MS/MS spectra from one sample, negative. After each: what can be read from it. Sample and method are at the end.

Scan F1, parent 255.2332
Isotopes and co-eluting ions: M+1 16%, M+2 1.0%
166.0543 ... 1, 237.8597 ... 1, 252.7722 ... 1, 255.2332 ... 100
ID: Best ion formula, uncertain: C16H31O2-. tR 0.1 min. CE 35.

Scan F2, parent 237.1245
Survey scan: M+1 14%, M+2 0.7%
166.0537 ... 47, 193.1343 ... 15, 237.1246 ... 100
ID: Neutral losses: CO2 to 193.1343. Best ion formula, uncertain: C12H17N2O3-. A better scan would help confirm this. tR 0.2 min. CE 35.

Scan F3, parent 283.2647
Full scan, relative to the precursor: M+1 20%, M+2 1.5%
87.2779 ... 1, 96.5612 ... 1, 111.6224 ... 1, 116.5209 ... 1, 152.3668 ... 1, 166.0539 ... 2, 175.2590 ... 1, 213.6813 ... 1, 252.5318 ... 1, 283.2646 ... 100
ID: Composition C18H35O2-; not identified further. A better scan would help confirm this. tR 0.3 min. CE 35.

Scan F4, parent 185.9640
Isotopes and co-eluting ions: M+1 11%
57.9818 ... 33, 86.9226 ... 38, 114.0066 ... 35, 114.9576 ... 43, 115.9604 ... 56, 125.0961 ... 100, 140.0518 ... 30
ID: Reads as inorganic or metal-containing ion. A better scan would help confirm this. Confidence 0.78. tR 0.4 min. CE 35.

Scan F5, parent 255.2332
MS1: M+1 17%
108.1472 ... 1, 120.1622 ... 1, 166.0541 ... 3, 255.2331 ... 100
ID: Best ion formula, uncertain: C16H31O2-. tR 0.5 min. CE 35.

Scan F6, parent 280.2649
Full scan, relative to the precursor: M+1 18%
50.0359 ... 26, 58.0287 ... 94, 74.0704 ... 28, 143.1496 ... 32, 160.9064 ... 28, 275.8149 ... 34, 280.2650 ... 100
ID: Best ion formula, uncertain: C18H34NO-. A better scan would help confirm this. tR 0.5 min. CE 35.

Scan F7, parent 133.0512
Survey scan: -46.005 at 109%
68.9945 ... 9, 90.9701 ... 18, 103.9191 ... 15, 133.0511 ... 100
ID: Best ion formula, uncertain: C5H9O4-. tR 0.6 min. CE 35.

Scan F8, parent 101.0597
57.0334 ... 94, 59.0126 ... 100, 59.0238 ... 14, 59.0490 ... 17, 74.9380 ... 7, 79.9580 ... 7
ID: Neutral losses: C3H6 to 59.0126. The spectrum may be mixed. tR 0.6 min. CE 35.

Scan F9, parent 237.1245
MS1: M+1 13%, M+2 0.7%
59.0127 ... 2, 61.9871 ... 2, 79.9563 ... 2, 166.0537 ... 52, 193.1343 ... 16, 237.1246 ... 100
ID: Neutral losses: CO2 to 193.1343. Best ion formula, uncertain: C12H17N2O3-. A better scan would help confirm this. tR 0.6 min. CE 35.

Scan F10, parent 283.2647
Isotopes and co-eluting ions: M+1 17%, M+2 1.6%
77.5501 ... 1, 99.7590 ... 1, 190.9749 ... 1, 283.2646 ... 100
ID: Composition C18H35O2-; not identified further. A better scan would help confirm this. tR 0.7 min. CE 35.

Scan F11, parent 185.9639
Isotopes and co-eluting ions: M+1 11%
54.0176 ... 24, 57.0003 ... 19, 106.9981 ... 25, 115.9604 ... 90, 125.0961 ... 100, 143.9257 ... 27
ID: Reads as inorganic or metal-containing ion. A better scan would help confirm this. Confidence 0.78. tR 0.8 min. CE 35.

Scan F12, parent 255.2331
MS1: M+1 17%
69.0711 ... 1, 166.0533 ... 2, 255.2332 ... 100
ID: Composition C16H31O2-; not identified further. A better scan would help confirm this. tR 0.9 min. CE 35.

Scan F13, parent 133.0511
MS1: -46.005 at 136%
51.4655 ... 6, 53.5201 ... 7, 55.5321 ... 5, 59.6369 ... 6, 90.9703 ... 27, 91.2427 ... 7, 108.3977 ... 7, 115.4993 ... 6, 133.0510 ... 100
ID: Composition C5H9O4-; not identified further. A better scan would help confirm this. tR 1.0 min. CE 35.

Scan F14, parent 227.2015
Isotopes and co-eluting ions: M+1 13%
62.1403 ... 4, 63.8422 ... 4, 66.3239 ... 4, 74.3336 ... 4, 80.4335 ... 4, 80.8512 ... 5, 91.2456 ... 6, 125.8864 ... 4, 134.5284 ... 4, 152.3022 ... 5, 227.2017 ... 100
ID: Best ion formula, uncertain: C14H27O2-. A better scan would help confirm this. tR 1.0 min. CE 35.

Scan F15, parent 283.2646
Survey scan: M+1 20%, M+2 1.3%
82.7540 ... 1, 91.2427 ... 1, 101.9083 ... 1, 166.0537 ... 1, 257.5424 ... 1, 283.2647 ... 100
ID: Composition C18H35O2-; not identified further. A better scan would help confirm this. tR 1.1 min. CE 35.

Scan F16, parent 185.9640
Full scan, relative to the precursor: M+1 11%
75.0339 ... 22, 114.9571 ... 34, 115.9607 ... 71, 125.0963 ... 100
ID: Reads as inorganic or metal-containing ion. A better scan would help confirm this. Confidence 0.78. tR 1.2 min. CE 35.

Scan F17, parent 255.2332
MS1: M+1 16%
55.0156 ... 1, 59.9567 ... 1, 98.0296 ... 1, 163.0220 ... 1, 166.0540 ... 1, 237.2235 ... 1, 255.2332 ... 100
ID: Neutral losses: H2O to 237.2235. Best ion formula, uncertain: C16H31O2-. tR 1.3 min. CE 35.

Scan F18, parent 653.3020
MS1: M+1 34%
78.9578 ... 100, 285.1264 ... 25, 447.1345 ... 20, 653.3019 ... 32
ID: Best ion formula, uncertain: C33H51O9P2-. tR 1.4 min. CE 35.

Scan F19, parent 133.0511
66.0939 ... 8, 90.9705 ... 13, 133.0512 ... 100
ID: Composition C5H9O4-; not identified further. A better scan would help confirm this. tR 1.4 min. CE 35.

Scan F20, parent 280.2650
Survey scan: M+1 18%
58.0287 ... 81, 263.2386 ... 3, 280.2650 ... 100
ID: Composition C18H34NO-; not identified further. tR 1.5 min. CE 35.

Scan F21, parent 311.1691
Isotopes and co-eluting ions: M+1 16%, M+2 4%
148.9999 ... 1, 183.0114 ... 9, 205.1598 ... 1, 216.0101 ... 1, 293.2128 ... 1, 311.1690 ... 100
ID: Likely formula C17H28O3S ([M-H]-, ion C17H27O3S-). tR 1.5 min. CE 35.

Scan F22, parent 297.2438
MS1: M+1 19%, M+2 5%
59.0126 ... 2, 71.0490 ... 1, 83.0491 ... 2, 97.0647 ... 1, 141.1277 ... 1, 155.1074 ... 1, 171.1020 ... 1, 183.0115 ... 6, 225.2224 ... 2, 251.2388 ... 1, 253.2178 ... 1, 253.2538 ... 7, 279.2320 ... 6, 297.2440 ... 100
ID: Neutral losses: CO2 to 253.2538, CH2O2 to 251.2388. Best ion formula, uncertain: C18H33O3-. tR 1.5 min. CE 35.

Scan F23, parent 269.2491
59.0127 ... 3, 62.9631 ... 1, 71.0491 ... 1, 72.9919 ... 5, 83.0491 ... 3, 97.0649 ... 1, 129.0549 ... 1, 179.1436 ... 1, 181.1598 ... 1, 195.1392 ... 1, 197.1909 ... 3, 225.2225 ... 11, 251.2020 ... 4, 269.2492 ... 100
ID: Composition C17H33O2-; not identified further. A better scan would help confirm this. The spectrum may be mixed. tR 1.5 min. CE 35.

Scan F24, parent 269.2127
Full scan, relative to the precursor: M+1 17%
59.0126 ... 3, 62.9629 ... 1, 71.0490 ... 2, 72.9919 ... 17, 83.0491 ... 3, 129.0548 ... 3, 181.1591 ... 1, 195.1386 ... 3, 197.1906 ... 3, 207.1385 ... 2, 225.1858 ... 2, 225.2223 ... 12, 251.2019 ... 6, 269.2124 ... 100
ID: Neutral losses: H2O to 251.2019, CO2 to 225.2223. Best ion formula, uncertain: C16H29O3-. tR 1.6 min. CE 35.

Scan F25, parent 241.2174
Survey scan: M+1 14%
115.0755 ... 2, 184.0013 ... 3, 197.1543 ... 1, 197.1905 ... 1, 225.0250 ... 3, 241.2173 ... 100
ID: Composition C15H29O2-; not identified further. A better scan would help confirm this. tR 1.6 min. CE 35.

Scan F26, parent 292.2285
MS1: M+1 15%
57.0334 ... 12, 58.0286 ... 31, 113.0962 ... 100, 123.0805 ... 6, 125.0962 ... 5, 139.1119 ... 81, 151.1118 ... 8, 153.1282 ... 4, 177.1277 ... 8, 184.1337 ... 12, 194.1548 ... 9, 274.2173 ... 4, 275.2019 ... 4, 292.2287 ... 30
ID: Composition C18H30NO2-; not identified further. tR 1.7 min. CE 35.

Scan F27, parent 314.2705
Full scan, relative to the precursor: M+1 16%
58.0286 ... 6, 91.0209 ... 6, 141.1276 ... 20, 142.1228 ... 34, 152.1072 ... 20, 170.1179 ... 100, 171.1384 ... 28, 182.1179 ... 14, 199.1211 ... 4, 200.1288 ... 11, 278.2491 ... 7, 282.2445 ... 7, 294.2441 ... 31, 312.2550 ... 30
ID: Composition C18H36NO3-; not identified further. tR 1.7 min. CE 35.

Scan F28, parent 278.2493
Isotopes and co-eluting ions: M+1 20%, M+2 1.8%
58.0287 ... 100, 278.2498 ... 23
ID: Likely formula C18H33NO ([M-H]-, ion C18H32NO-). tR 1.8 min. CE 35.

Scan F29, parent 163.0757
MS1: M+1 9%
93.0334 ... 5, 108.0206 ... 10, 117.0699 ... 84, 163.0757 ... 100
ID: Neutral losses: CH2O2 to 117.0699. Fragments with one fitting formula: 108.0206 C4H2N3O-. tR 1.8 min. CE 35.

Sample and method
Species: Mus musculus
MS platform: Thermo Q Exactive Orbitrap
Study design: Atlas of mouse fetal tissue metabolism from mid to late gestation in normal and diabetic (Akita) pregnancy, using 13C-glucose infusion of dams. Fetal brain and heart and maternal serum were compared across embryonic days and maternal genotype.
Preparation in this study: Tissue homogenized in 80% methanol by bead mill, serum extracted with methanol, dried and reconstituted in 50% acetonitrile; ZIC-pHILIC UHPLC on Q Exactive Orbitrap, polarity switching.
This injection: health: diabetic pregnancy (hyperglycemic); time: embryonic day 10; genotype: Akita diabetic dam; treatment: 13C-glucose infusion of dam for 3 hours; material: fetal heart
Dataset: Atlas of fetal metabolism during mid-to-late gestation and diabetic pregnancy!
